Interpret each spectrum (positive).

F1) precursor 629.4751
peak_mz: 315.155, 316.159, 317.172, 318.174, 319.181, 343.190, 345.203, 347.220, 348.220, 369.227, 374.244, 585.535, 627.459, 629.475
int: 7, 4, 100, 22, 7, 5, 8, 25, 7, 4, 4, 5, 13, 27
ion: C17H24NaO4+, -, C17H26NaO4+, -, -, -, C19H30NaO4+, -, -, -, -, -, -, C37H66NaO6+ (precursor)
Assignment: Best ion formula, uncertain: C37H66NaO6+. Another ion of the same compound would help confirm this. (p = 0.69). RT 9.4 min.

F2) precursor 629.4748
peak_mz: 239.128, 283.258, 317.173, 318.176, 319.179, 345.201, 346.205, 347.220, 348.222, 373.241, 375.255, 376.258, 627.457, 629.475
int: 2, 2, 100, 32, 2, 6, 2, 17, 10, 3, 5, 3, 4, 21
ion: -, -, -, -, -, -, -, -, -, -, C23H35O4+, -, -, C37H66NaO6+ (precursor)
Assignment: [M+Na]+ of C37H66O6; a weak lead is CCCCCCCCCCCCCCC(O)C1CCC(C2CCC(C(O)CCCCCCCCC3=CC(C)OC3=O)O2)O1 or something close to it. Likely class: Fatty Acyls. Another ion of the same compound would help confirm this. (p = 0.50). RT 9.4 min.

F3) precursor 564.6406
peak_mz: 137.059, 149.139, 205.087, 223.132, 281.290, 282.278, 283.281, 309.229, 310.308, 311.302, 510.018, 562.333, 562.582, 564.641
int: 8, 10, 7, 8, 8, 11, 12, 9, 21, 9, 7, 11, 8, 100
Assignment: Best ion formula, uncertain: C39H82N+. This scan alone may not settle the call. RT 9.4 min.

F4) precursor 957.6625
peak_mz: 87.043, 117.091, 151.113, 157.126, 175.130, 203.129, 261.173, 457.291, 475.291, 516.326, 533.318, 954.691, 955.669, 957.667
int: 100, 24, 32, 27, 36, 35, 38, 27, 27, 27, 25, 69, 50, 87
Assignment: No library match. Formula: undetermined. Low-mass fragments fit 151.113 C10H15O+. RT 9.4 min.

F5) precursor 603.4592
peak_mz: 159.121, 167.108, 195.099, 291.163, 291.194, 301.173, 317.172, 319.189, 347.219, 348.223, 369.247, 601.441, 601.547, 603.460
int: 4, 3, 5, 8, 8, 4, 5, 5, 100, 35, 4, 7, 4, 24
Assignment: Best ion formula, uncertain: C37H63O6+. This scan alone may not settle the call. RT 9.5 min.

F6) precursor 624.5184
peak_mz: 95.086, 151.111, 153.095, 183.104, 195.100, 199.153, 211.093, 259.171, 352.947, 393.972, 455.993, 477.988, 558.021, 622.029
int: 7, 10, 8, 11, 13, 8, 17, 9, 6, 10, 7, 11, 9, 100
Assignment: Best ion formula, uncertain: C37H70NO6+. Much of the strong signal is not assigned to this ion. RT 9.5 min.

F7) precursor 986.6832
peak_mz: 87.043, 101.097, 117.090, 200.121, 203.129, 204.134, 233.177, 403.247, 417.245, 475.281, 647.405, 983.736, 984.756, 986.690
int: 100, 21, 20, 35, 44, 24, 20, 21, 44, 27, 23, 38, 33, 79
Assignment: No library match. Formula: undetermined. Low-mass fragments fit 101.097 C6H13O+, 87.043 C4H7O2+. RT 9.6 min.

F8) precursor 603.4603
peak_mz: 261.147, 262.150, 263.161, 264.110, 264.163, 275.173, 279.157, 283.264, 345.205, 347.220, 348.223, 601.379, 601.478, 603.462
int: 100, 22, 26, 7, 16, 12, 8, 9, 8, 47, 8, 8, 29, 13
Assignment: Best ion formula, uncertain: C37H63O6+. This scan alone may not settle the call. RT 9.6 min.

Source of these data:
Organism: Homo sapiens
Mass spectrometer: maXis
This injection: material: face skin swab; extract: methanol 100%; treatment: immunosuppressant therapy after organ transplant; time: lab visit; side: Left; clinical group: transplant recipients, chronic illness; method: reverse phase C18, ESI positive, maXis Impact HD
Dataset: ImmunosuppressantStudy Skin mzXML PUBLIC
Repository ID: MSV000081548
